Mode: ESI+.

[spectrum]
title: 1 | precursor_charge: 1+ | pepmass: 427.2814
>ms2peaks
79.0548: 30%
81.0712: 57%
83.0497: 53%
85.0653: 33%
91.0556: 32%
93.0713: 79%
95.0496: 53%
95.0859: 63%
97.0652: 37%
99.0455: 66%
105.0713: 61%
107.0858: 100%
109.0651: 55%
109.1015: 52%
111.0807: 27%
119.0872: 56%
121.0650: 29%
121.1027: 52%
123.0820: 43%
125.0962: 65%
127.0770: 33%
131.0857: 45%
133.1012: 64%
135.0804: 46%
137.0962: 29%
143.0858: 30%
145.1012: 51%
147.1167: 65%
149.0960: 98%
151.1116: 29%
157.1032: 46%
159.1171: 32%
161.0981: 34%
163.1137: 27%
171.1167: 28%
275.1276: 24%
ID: Low-mass fragments fit 171.1167 C13H15+, 159.1171 C12H15+, 147.1167 C11H15+, 145.1012 C11H13+, 143.0858 C11H11+, 137.0962 C9H13O+, 133.1012 C10H13+, 131.0857 C10H11+, 125.0962 C8H13O+, 121.0650 C8H9O+, 111.0807 C7H11O+, 109.1015 C8H13+, 109.0651 C7H9O+, 107.0858 C8H11+, 97.0652 C6H9O+, 95.0859 C7H11+, 95.0496 C6H7O+, 85.0653 C5H9O+, 83.0497 C5H7O+, 79.0548 C6H7+. No formula scored well. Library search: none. It comes off at 3.7 min.

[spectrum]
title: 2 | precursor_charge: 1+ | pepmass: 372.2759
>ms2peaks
81.0704: 58% [C6H9+]
83.0497: 39% [C5H7O+]
83.0867: 30%
93.0703: 51% [C7H9+]
95.0496: 46% [C6H7O+]
95.0860: 65% [C7H11+]
97.0662: 31%
99.0445: 100% [C5H7O2+]
105.0701: 42% [C8H9+]
107.0858: 65% [C8H11+]
109.0651: 60% [C7H9O+]
109.1015: 37% [C8H13+]
111.0821: 32%
119.0856: 55% [C9H11+]
121.0651: 34% [C8H9O+]
121.1026: 33%
123.0806: 45%
125.0966: 48% [C8H13O+]
131.0870: 30%
135.0807: 47%
137.0613: 28%
139.0771: 29%
145.1012: 40% [C11H13+]
147.1186: 27%
149.0961: 55% [C10H13O+]
153.0908: 36% [C9H13O2+]
155.1085: 31%
205.1218: 39%
212.2007: 44% [C13H26NO+ loss of C7H12O4]
223.1360: 63%
291.1958: 60% [C18H27O3+ loss of C2H11NO2]
309.2054: 97% [C18H29O4+ loss of C2H9NO]
310.2134: 31% [C18H30O4+•]
313.2043: 31%
337.2107: 35%
372.2793: 29%
ID: Tentative composition C20H38NO5+. A better scan would help confirm this. It comes off at 3.7 min.

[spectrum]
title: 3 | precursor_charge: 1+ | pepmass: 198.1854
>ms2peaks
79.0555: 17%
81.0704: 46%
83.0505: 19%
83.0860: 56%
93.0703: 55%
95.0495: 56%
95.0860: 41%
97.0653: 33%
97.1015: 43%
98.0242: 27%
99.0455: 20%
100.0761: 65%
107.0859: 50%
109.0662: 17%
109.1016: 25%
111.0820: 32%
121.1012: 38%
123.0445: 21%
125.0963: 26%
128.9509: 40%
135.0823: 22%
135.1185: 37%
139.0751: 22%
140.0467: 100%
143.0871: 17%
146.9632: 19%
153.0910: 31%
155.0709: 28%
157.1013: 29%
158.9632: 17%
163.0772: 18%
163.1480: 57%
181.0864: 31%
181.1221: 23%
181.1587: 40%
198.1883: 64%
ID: Neutral losses: NH3 to 181.1587, H2O + NH3 to 163.1480. Low-mass fragments fit 125.0963 C8H13O+, 109.1016 C8H13+, 100.0761 C5H10NO+, 97.1015 C7H13+, 97.0653 C6H9O+, 95.0860 C7H11+, 83.0860 C6H11+, 81.0704 C6H9+. No formula scored well. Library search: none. It comes off at 3.8 min.

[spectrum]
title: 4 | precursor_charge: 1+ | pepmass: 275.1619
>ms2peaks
75.0447: 23% [C3H7O2+]
79.0549: 17% [C6H7+ loss of C9H17NaO3]
81.0704: 19% [C6H9+ loss of C9H15NaO3]
83.0497: 60% [C5H7O+ loss of C10H17NaO2]
91.0548: 17% [C7H7+ loss of C8H17NaO3]
93.0703: 34% [C7H9+ loss of C8H15NaO3]
95.0495: 17% [C6H7O+ loss of C9H17NaO2]
95.0859: 25% [C7H11+ loss of C8H13NaO3]
97.0652: 16% [C6H9O+ loss of C9H15NaO2]
105.0702: 27% [C8H9+ loss of C7H15NaO3]
107.0858: 53% [C8H11+ loss of C7H13NaO3]
109.0650: 19% [C7H9O+ loss of C8H15NaO2]
109.1014: 31% [C8H13+ loss of C7H11NaO3]
119.0857: 27% [C9H11+ loss of C6H13NaO3]
121.0649: 49% [C8H9O+ loss of C7H15NaO2]
121.1014: 21% [C9H13+ loss of C6H11NaO3]
123.0806: 17%
125.0598: 20% [C7H9O2+ loss of C8H15NaO]
127.1118: 28% [C8H15O+ loss of C7H9NaO2]
131.0855: 25% [C10H11+ loss of C5H13NaO3]
133.1011: 26% [C10H13+ loss of C5H11NaO3]
135.0804: 70%
139.0751: 18% [C8H11O2+ loss of C7H13NaO]
145.1011: 29% [C11H13+ loss of C4H11NaO3]
147.1166: 20% [C11H15+ loss of C4H9NaO3]
149.0960: 37% [C10H13O+ loss of C5H11NaO2]
157.1010: 24% [C12H13+ loss of C3H11NaO3]
159.0806: 21%
161.0963: 21% [C11H13O+ loss of C4H11NaO2]
173.0960: 34% [C12H13O+ loss of C3H11NaO2]
191.1063: 19% [C12H15O2+ loss of C3H9NaO]
197.1323: 21% [C15H17+ loss of H7NaO3]
201.0908: 15%
215.1426: 16% [C15H19O+ loss of H5NaO2]
257.1530: 27%
275.1634: 100% [C15H24NaO3+ precursor]
ID: Tentative composition C15H24NaO3+. Another ion of the same compound would help confirm this. It comes off at 3.7 min.

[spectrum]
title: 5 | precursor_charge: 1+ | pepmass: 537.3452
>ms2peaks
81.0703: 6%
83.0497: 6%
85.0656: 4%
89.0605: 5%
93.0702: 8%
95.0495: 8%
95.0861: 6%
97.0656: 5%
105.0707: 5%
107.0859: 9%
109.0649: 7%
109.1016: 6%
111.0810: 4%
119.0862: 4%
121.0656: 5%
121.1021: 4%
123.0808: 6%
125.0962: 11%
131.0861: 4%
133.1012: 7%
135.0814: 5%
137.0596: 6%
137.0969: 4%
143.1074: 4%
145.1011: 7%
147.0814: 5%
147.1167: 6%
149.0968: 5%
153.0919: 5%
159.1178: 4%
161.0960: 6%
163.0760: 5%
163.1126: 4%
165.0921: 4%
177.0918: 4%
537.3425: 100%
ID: Low-mass fragments fit 163.1126 C11H15O+, 153.0919 C9H13O2+, 149.0968 C10H13O+, 147.1167 C11H15+, 145.1011 C11H13+, 143.1074 C8H15O2+, 137.0969 C9H13O+, 133.1012 C10H13+, 131.0861 C10H11+, 125.0962 C8H13O+, 121.0656 C8H9O+, 119.0862 C9H11+, 111.0810 C7H11O+, 109.1016 C8H13+, 109.0649 C7H9O+, 107.0859 C8H11+, 105.0707 C8H9+, 97.0656 C6H9O+, 95.0861 C7H11+, 95.0495 C6H7O+, 93.0702 C7H9+, 89.0605 C4H9O2+, 85.0656 C5H9O+, 83.0497 C5H7O+, 81.0703 C6H9+. Commonly read as 89.0605 (polyethylene glycol unit), though other structures fit. Tentative formulas, best first: C27H53O8S+ 0.10. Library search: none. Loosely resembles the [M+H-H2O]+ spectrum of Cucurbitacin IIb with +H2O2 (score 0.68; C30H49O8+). It comes off at 3.7 min.

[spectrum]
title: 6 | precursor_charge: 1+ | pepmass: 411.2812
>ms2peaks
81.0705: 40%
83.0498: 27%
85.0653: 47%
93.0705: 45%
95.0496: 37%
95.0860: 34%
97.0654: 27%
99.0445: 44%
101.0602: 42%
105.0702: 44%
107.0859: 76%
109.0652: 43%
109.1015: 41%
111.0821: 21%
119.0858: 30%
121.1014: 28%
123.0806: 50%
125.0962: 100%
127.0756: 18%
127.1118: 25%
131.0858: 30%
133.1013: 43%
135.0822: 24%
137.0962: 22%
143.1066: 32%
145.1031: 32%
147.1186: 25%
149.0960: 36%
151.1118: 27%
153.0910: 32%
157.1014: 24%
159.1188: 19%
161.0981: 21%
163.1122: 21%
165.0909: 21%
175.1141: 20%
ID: Low-mass fragments fit 163.1122 C11H15O+, 157.1014 C12H13+, 151.1118 C10H15O+, 137.0962 C9H13O+, 133.1013 C10H13+, 131.0858 C10H11+, 127.1118 C8H15O+, 127.0756 C7H11O2+, 125.0962 C8H13O+, 121.1014 C9H13+, 119.0858 C9H11+, 109.1015 C8H13+, 109.0652 C7H9O+, 107.0859 C8H11+, 105.0702 C8H9+, 101.0602 C5H9O2+, 99.0445 C5H7O2+, 97.0654 C6H9O+, 95.0860 C7H11+, 95.0496 C6H7O+, 93.0705 C7H9+, 85.0653 C5H9O+, 83.0498 C5H7O+, 81.0705 C6H9+. No formula scored well. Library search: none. It comes off at 3.7 min.

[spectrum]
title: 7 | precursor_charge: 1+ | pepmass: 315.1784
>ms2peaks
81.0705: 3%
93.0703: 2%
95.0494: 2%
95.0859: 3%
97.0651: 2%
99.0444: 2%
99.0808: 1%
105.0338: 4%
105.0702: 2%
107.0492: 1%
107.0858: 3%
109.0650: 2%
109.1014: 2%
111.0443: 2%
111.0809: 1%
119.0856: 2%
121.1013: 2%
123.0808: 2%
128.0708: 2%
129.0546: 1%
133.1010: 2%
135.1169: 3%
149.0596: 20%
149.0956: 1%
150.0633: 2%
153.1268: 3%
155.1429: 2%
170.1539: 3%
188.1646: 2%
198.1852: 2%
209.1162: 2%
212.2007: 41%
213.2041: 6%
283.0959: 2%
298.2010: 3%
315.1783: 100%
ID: Low-mass fragments fit 135.1169 C10H15+, 109.1014 C8H13+, 107.0858 C8H11+, 95.0859 C7H11+, 93.0703 C7H9+, 81.0705 C6H9+. No formula scored well. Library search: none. It comes off at 3.8 min.

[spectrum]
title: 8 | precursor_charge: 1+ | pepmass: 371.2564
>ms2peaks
79.0556: 22%
81.0704: 66% [C6H9+]
83.0496: 59% [C5H7O+]
83.0861: 35% [C6H11+]
91.0547: 22% [C7H7+]
93.0703: 46% [C7H9+]
95.0495: 62% [C6H7O+]
95.0859: 81% [C7H11+]
97.0651: 36% [C6H9O+]
97.1017: 20% [C7H13+]
99.0444: 49% [C5H7O2+]
105.0702: 43% [C8H9+]
107.0858: 56% [C8H11+]
109.0651: 43% [C7H9O+]
109.1014: 56% [C8H13+]
111.0820: 32%
119.0856: 47% [C9H11+]
121.0649: 25% [C8H9O+]
121.1013: 31% [C9H13+]
123.0805: 27%
125.0961: 41% [C8H13O+]
131.0855: 25% [C10H11+]
133.1012: 40% [C10H13+]
135.0804: 34%
135.1167: 20% [C10H15+]
137.0979: 22%
139.0751: 66% [C8H11O2+]
145.1012: 33% [C11H13+]
147.1167: 63% [C11H15+]
149.0959: 100% [C10H13O+]
157.1032: 25%
159.1164: 29% [C12H15+]
161.0962: 26% [C11H13O+]
163.1119: 19% [C11H15O+]
165.0912: 19% [C10H13O2+]
173.1322: 20% [C13H17+ loss of C11H18O3]
ID: Ion C24H35O3+, likely [M+H]+ of C24H34O3; structure open. It comes off at 3.8 min.

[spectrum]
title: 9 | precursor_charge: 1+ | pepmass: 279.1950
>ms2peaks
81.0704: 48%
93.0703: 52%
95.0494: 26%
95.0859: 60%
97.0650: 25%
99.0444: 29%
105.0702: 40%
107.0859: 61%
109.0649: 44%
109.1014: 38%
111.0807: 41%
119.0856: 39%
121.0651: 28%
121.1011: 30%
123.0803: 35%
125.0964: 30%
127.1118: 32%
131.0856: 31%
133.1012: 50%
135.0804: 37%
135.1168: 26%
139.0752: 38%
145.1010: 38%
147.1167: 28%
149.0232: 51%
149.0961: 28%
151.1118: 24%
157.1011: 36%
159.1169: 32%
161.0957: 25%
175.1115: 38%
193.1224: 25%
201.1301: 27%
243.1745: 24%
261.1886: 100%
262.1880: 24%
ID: Neutral losses: 2 H2O to 243.1745. Low-mass fragments fit 159.1169 C12H15+, 151.1118 C10H15O+, 149.0961 C10H13O+, 147.1167 C11H15+, 145.1010 C11H13+, 135.1168 C10H15+, 133.1012 C10H13+, 131.0856 C10H11+, 127.1118 C8H15O+, 125.0964 C8H13O+, 121.1011 C9H13+, 121.0651 C8H9O+, 119.0856 C9H11+, 111.0807 C7H11O+, 109.1014 C8H13+, 109.0649 C7H9O+, 107.0859 C8H11+, 105.0702 C8H9+, 99.0444 C5H7O2+, 97.0650 C6H9O+, 95.0859 C7H11+, 95.0494 C6H7O+, 93.0703 C7H9+, 81.0704 C6H9+. No formula scored well. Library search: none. It comes off at 3.8 min.

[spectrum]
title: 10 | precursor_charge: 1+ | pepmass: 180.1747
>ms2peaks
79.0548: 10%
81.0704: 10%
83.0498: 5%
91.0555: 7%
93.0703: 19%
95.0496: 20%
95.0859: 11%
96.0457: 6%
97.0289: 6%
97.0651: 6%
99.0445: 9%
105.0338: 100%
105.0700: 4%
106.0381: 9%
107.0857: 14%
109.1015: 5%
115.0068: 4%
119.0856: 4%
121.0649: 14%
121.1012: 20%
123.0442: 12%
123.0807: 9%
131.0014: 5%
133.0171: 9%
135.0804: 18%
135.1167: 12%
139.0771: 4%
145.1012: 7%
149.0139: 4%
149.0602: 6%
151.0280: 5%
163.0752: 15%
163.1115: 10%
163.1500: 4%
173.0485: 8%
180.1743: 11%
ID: Ion formula C12H22N+; adduct and structure open. Possibly formed in the source. Some main peaks are unassigned, so the spectrum may be mixed. It comes off at 3.8 min.

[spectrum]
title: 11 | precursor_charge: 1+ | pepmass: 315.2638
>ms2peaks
81.0705: 6% [C6H9+]
93.0703: 4% [C7H9+]
95.0495: 4%
95.0859: 6% [C7H11+]
97.0651: 3%
100.0755: 2%
101.0600: 4%
105.0337: 9% [C7H5O+]
105.0702: 3%
107.0490: 2%
107.0859: 5% [C8H11+]
109.0651: 3%
109.1014: 4%
111.0443: 5% [C6H7O2+]
119.0858: 4%
121.1008: 2%
123.0800: 2%
128.0705: 6% [C6H10NO2+ loss of C11H25NO]
129.0546: 4%
133.1013: 3%
135.1168: 7% [C10H15+ loss of C7H20N2O3]
145.1013: 3%
149.0596: 39% [C9H9O2+ loss of C8H26N2O]
150.0630: 5%
153.1273: 9% [C10H17O+ loss of C7H18N2O2]
155.1431: 4% [C10H19O+ loss of C7H16N2O2]
159.1163: 3%
161.0580: 2%
161.0953: 2%
170.1537: 11% [C10H20NO+ loss of C7H15NO2]
188.1643: 7% [C10H22NO2+ loss of C7H13NO]
198.1853: 4%
212.2007: 100% [C13H26NO+ loss of C4H9NO2]
213.2040: 19%
283.0953: 3%
298.2014: 8%
ID: Tentatively 2-[3-(decanoylamino)propyl-dimethylazaniumyl]acetate, CCCCCCCCCC(=O)NCCC[N+](C)(C)CC(=O)[O-] (C17H34N2O3, [M+H]+). It comes off at 3.8 min.
Possible structures for C17H34N2O3 [M+H]+ (probability): 2-[3-(decanoylamino)propyl-dimethylazaniumyl]acetate, CCCCCCCCCC(=O)NCCC[N+](C)(C)CC(=O)[O-], p=0.63 | other, p=0.37

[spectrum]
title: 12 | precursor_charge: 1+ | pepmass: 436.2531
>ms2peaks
81.0705: 16% [C6H9+]
83.0497: 9% [C5H7O+]
83.0861: 35% [C6H11+]
93.0703: 12% [C7H9+]
95.0496: 10% [C6H7O+]
95.0859: 15% [C7H11+]
97.1016: 27% [C7H13+]
105.0702: 12% [C8H9+]
107.0858: 23% [C8H11+]
109.1014: 13% [C8H13+]
111.0807: 31% [C7H11O+]
119.0857: 11% [C9H11+]
121.1014: 10% [C9H13+]
125.0962: 55% [C8H13O+]
129.0546: 10% [C6H9O3+]
133.1012: 10% [C10H13+]
135.0806: 11%
139.0753: 10% [C8H11O2+]
149.0960: 13% [C10H13O+]
153.0910: 9% [C9H13O2+]
157.0871: 23%
171.1026: 11% [C9H15O3+]
175.0965: 51% [C8H15O4+]
189.1120: 56% [C9H17O4+]
201.1118: 14% [C10H17O4+]
213.1119: 64% [C11H17O4+]
214.1154: 10%
227.1274: 84% [C12H19O4+]
228.1311: 16%
231.1223: 89% [C11H19O5+]
232.1259: 12%
245.1379: 100% [C12H21O5+ loss of C8H17NO4]
246.1417: 18%
383.2061: 26% [C20H31O7+ loss of 2 H2O + NH3]
401.2166: 67% [C20H33O8+ loss of H2O + NH3]
402.2202: 20%
ID: Tentative composition C20H38NO9+. It comes off at 3.8 min.

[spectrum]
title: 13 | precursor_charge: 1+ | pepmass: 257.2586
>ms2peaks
81.0704: 2%
95.0859: 2%
155.1428: 4%
212.2007: 100% [C13H26NO+ loss of C2H7N]
213.2040: 17%
257.2584: 55% [C15H33N2O+ precursor]
ID: [M+H]+ of C15H32N2O, probably N-[3-(dimethylamino)propyl]decanamide, CCCCCCCCCC(=O)NCCCN(C)C. Class: Fatty Acyls. It comes off at 3.8 min.
Possible structures for C15H32N2O [M+H]+ (probability): N-[3-(dimethylamino)propyl]decanamide, CCCCCCCCCC(=O)NCCCN(C)C, p=0.79 | other, p=0.21

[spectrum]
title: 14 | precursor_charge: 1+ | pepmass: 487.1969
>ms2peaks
81.0704: 10% [C6H9+]
83.0497: 7% [C5H7O+]
93.0703: 12% [C7H9+]
95.0495: 8% [C6H7O+]
95.0859: 9% [C7H11+]
105.0702: 13% [C8H9+]
107.0495: 22% [C7H7O+]
107.0858: 13% [C8H11+]
109.0650: 8% [C7H9O+]
109.1015: 9% [C8H13+]
111.0820: 6%
119.0857: 12% [C9H11+]
121.1028: 7%
123.0821: 6%
125.0962: 8% [C8H13O+]
131.0856: 6% [C10H11+]
133.0647: 21% [C9H9O+]
133.1012: 10% [C10H13+]
135.0804: 6%
143.0857: 7% [C11H11+]
145.1030: 7%
147.0803: 9% [C10H11O+]
147.1168: 13% [C11H15+]
149.0961: 9% [C10H13O+]
153.0544: 12% [C8H9O3+]
157.1032: 6%
159.1168: 7% [C12H15+]
161.0961: 5% [C11H13O+]
163.1116: 6% [C11H15O+]
177.0545: 19% [C10H9O3+]
178.0623: 13% [C10H10O3+•]
179.0699: 7% [C10H11O3+]
185.0986: 7%
191.0701: 11% [C11H11O3+]
325.1430: 100% [C20H21O4+ loss of C6H10O5]
326.1466: 26%
ID: Tentative composition C26H31O9+. A better scan would help confirm this. It comes off at 3.7 min.

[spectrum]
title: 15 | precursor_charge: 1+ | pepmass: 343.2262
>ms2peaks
81.0705: 33% [C6H9+]
83.0497: 16% [C5H7O+]
93.0703: 33% [C7H9+]
95.0496: 22% [C6H7O+]
95.0859: 31% [C7H11+]
97.0651: 16% [C6H9O+]
99.0445: 29% [C5H7O2+]
105.0351: 18%
105.0702: 24% [C8H9+]
107.0858: 32% [C8H11+]
109.0650: 27% [C7H9O+]
109.1014: 27% [C8H13+]
111.0807: 17% [C7H11O+]
112.0760: 63%
119.0857: 22% [C9H11+]
123.0805: 17%
127.1134: 16%
133.1013: 19% [C10H13+]
135.0805: 18%
135.1167: 15% [C10H15+]
137.0598: 15% [C8H9O2+]
137.0960: 25% [C9H13O+]
145.1013: 24% [C11H13+ loss of C11H18O3]
149.0960: 27% [C10H13O+ loss of C12H18O2]
155.1066: 17% [C9H15O2+ loss of C13H16O]
157.1010: 15% [C12H13+ loss of C10H18O3]
163.0752: 28% [C10H11O2+ loss of C12H20O]
163.1118: 17% [C11H15O+ loss of C11H16O2]
200.1644: 100%
205.1221: 41% [C13H17O2+ loss of C9H14O]
223.1324: 59% [C13H19O3+ loss of C9H12]
282.2474: 22%
284.2576: 19%
291.1946: 29% [C18H27O3+ loss of C4H4]
300.2170: 24%
309.2114: 44%
ID: Tentative composition C22H31O3+. It comes off at 3.7 min.
Possible structures (probability): 6alpha-Methylpregn-4-ene-3,11,20-trione, CC(=O)C1CCC2C3CC(C)C4=CC(=O)CCC4(C)C3C(=O)CC12C as [M+H]+, p=0.25 | Pleuromutilin, C=CC1(C)CC(OC(=O)CO)C2(C)C(C)CCC3(CCC(=O)C32)C(C)C1O as [M+H-2H2O]+, p=0.06 | CCC1CC(C)(C)C(C=CC(C)=CC=CC(C)=CC(=O)O)=C(C)C1=O as [M+H]+, p=0.05 | other, p=0.64

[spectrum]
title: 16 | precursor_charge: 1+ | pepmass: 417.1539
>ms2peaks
81.0705: 6% [C6H9+]
83.0498: 5% [C5H7O+]
91.0546: 4% [C7H7+]
93.0704: 6% [C7H9+]
95.0496: 5% [C6H7O+]
95.0860: 7% [C7H11+]
99.0445: 11% [C5H7O2+]
105.0702: 7% [C8H9+]
107.0495: 5% [C7H7O+]
107.0859: 9% [C8H11+]
109.0653: 6% [C7H9O+]
109.1015: 4%
119.0855: 6% [C9H11+]
121.1014: 5% [C9H13+]
123.0807: 5%
125.0962: 6% [C8H13O+]
131.0492: 5% [C9H7O+]
133.1014: 5% [C10H13+]
135.0804: 4%
145.0664: 5%
145.1009: 5% [C11H13+]
147.1169: 4% [C11H15+]
149.0597: 7% [C9H9O2+]
149.0962: 6% [C10H13O+]
163.0751: 4%
167.0702: 100% [C9H11O3+]
168.0735: 10%
173.0597: 21% [C11H9O2+]
181.0494: 45% [C9H9O4+]
182.0530: 5%
191.0701: 22% [C11H11O3+]
205.0857: 6% [C12H13O3+]
233.0808: 10% [C13H13O4+ loss of C9H12O4]
235.0961: 5% [C13H15O4+ loss of C9H10O4]
330.1100: 7%
387.1435: 11% [C21H23O7+ loss of CH2O]
ID: Ion formula C22H25O8+; adduct and structure open. A better scan would help confirm this. It comes off at 3.7 min.

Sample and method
Listed for the study as a whole: Homo sapiens, environmental samples
Instrument: Orbitrap (Q-Exactive)
Preparation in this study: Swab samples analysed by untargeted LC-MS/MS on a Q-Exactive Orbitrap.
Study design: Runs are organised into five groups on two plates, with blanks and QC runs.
Run details: material: swab
MassIVE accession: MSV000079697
